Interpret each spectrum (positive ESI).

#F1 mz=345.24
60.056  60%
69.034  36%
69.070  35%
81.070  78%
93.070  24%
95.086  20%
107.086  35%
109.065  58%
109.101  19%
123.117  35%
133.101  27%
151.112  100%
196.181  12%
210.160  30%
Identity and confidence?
Low-mass fragments fit 109.065 C7H9O+, 107.086 C8H11+, 81.070 C6H9+, 69.070 C5H9+, 69.034 C4H5O+. No formula scored well. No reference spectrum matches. It comes off at 4.6 min.

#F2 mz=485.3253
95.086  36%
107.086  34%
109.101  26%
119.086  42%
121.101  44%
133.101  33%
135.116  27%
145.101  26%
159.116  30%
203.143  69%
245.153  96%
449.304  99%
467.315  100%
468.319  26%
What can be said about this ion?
Low-mass fragments fit 119.086 C9H11+, 109.101 C8H13+, 107.086 C8H11+, 95.086 C7H11+. No formula scored well. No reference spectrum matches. It comes off at 4.6 min.

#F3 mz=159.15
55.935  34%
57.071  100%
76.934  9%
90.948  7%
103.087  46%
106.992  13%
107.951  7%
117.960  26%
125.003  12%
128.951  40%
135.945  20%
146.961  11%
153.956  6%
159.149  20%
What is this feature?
Low-mass fragments fit 103.087 C4H11N2O+, 57.071 C4H9+. No formula scored well. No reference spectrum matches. It comes off at 4.5 min.

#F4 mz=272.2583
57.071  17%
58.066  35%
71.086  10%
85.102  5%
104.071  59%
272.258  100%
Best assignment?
Low-mass fragments fit 104.071 C4H10NO2+, 85.102 C6H13+, 71.086 C5H11+, 58.066 C3H8N+, 57.071 C4H9+. No formula scored well. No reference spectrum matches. It comes off at 4.5 min.

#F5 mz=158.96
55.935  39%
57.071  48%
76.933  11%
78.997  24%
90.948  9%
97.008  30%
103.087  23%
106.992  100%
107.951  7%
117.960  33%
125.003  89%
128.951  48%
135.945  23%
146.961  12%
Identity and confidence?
Probably not a sample metabolite as such: calcium adduct ion, CaC4H2NO2Na+. Confidence 0.69. It comes off at 4.5 min.

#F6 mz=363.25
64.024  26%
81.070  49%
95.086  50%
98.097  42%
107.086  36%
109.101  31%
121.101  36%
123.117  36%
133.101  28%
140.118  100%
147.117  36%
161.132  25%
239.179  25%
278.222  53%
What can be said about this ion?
Low-mass fragments fit 140.118 C7H14N3+, 107.086 C8H11+, 98.097 C6H12N+, 95.086 C7H11+, 81.070 C6H9+. No formula scored well. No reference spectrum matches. It comes off at 4.5 min.

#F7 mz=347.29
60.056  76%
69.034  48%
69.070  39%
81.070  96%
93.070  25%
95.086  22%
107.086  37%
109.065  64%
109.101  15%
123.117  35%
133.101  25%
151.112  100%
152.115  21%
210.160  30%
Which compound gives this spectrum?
Low-mass fragments fit 109.065 C7H9O+, 107.086 C8H11+, 81.070 C6H9+, 69.070 C5H9+, 69.034 C4H5O+. No formula scored well. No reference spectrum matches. It comes off at 4.5 min.

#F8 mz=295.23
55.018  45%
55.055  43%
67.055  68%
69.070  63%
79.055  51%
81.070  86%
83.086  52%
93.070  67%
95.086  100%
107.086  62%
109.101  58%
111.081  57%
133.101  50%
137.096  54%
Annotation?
Low-mass fragments fit 95.086 C7H11+, 93.070 C7H9+, 81.070 C6H9+, 69.070 C5H9+, 67.055 C5H7+. No formula scored well. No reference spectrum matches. It comes off at 4.5 min.

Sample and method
Species: Euphorbiaceae
MS platform: Q-Exactive Plus
Preparation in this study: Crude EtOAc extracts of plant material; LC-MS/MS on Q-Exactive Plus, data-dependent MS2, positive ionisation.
Setting: New Caledonia
Extract: ethyl acetate
Material: plant crude extract
Method: Q-Exactive Plus, ddMS2, positive mode
Data set: New Caledonian Euphorbiaceae part2
MassIVE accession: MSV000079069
